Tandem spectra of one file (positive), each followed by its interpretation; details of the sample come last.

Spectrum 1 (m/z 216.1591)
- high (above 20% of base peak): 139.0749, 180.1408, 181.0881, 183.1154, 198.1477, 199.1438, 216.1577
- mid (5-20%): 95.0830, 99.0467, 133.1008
Ion formula probably C11H22NO3+. Much of the strong signal is not assigned to this ion. RT = 136 s

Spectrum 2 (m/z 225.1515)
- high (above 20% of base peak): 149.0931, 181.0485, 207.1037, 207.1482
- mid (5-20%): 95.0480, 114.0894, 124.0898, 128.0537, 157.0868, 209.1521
Unassigned. RT = 144 s

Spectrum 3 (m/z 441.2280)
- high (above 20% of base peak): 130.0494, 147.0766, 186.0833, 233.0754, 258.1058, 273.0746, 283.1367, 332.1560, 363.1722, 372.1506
By mass alone: 130.0494 C5H8NO3+. RT = 134 s

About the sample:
Sample origin: Homo sapiens
Instrument: maXis
Preparation in this study: Swab samples analyzed by LC-MS on a C18 column in positive mode, maXis instrument.
Material: swab, mouth
Method: C18 column, positive mode, maXis
Study: Surferbiome London
